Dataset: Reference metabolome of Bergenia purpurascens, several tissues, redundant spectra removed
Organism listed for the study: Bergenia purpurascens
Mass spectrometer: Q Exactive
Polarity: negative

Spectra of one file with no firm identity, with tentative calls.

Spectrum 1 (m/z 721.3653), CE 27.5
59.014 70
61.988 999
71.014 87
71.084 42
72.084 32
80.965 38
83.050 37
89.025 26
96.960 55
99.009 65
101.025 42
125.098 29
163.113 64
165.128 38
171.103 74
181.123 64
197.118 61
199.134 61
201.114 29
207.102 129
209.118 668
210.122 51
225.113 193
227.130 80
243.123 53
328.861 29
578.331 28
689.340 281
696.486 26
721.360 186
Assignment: Neutral losses: CH4O to 689.340. Low-mass fragments fit 171.103 C9H15O3-, 163.113 C11H15O-, 99.009 C4H3O3-, 71.014 C3H3O2-, 59.014 C2H3O2-. No confident formula. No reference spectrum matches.

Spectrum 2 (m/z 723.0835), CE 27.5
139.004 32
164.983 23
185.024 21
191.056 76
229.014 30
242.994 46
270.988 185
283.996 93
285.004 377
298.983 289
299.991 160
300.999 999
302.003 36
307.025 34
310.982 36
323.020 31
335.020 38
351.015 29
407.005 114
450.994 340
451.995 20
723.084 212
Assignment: Formula candidates: C33H23O19- 0.89. The first would be C33H24O19 as [M-H]-. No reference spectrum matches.

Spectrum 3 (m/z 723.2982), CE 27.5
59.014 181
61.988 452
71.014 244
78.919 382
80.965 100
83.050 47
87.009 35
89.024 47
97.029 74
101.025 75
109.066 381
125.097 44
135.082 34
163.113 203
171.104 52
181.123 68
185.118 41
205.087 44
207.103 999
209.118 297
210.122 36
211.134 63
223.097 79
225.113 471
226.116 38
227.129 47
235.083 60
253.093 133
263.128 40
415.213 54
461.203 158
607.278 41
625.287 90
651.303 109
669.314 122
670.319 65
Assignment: Low-mass fragments fit 163.113 C11H15O-, 109.066 C7H9O-, 101.025 C4H5O3-, 97.029 C5H5O2-, 71.014 C3H3O2-, 59.014 C2H3O2-. Formula candidates: C34H47N2O15- 0.23. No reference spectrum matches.

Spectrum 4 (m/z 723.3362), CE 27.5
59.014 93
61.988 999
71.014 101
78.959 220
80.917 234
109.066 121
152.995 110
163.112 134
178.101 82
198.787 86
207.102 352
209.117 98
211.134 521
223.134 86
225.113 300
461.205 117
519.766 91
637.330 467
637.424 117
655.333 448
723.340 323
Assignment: Low-mass fragments fit 109.066 C7H9O-, 71.014 C3H3O2-, 59.014 C2H3O2-. No confident formula. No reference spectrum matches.

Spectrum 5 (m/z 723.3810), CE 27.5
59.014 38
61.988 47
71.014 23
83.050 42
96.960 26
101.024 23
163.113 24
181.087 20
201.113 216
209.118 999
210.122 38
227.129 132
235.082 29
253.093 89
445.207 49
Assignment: Tentative composition C34H59O16-.
Peaks: 83.050 = C5H7O-; 201.113 = C10H17O4-; 209.118 = C12H17O3-; 227.129 = C12H19O4-; 253.093 = C9H17O8-; 445.207 = C21H33O10-

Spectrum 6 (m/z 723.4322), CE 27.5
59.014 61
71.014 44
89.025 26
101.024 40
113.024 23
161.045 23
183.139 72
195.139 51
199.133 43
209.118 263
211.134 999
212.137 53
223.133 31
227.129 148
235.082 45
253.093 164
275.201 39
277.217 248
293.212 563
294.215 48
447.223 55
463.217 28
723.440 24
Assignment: Formula candidates: C39H63O12- 0.87. Under C39H63O12-: fragments: 447.223 C21H35O10-, 293.212 C18H29O3-, 277.217 C18H29O2-, 253.093 C9H17O8-, 235.082 C9H15O7-, 227.129 C12H19O4-, 211.134 C12H19O3-, 209.118 C12H17O3-, 199.133 C11H19O3-, 195.139 C12H19O2-, 183.139 C11H19O2-, 101.024 C4H5O3-, 71.014 C3H3O2-, 59.014 C2H3O2-. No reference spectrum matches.

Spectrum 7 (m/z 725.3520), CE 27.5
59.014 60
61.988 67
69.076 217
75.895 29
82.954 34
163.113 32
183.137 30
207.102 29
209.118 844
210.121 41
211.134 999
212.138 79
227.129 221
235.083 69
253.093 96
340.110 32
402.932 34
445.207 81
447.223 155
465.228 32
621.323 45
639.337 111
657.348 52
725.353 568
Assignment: Tentative composition C34H58ClO14-.
Peaks: 59.014 = C2H3O2-; 209.118 = C12H17O3-; 211.134 = C12H19O3-; 227.129 = C12H19O4-; 235.083 = C9H15O7-; 253.093 = C9H17O8-; 445.207 = C21H33O10-; 447.223 = C21H35O10-; 657.348 = C33H53O13-; 725.353 = C34H58ClO14- precursor

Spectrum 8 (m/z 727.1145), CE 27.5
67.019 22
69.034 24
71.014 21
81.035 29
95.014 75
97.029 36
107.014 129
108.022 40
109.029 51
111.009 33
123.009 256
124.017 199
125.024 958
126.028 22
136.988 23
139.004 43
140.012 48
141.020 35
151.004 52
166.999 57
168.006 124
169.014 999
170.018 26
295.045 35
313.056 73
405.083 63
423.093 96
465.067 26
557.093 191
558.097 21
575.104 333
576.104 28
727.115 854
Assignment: [M-H]- of C33H28O19; a weak lead is hyemaloside A, O=C(OCC1OC(Oc2ccc(O)cc2)C(OC(=O)c2cc(O)c(O)c(O)c2)C(OC(=O)c2cc(O)c(O)c(O)c2)C1O)c1cc(O)c(O)c(O)c1 or something close to it.
Candidates for C33H28O19 [M-H]-, with the chance of each: hyemaloside A, O=C(OCC1OC(Oc2ccc(O)cc2)C(OC(=O)c2cc(O)c(O)c(O)c2)C(OC(=O)c2cc(O)c(O)c(O)c2)C1O)c1cc(O)c(O)c(O)c1 (26%); 2,4,6-tri-O-galloylarbutin, O=C(OCC1OC(Oc2ccc(O)cc2)C(OC(=O)c2cc(O)c(O)c(O)c2)C(O)C1OC(=O)c1cc(O)c(O)c(O)c1)c1cc(O)c(O)c(O)c1 (4%); other (70%)
Peaks: 95.014 = C5H3O2-; 109.029 = C6H5O2-; 124.017 = C6H4O3-•; 125.024 = C6H5O3-; 168.006 = C7H4O5-•; 169.014 = C7H5O5-; 313.056 = C13H13O9-; 405.083 = C19H17O10-; 423.093 = C19H19O11-; 557.093 = C26H21O14-; 575.104 = C26H23O15-; 727.115 = C33H27O19- precursor
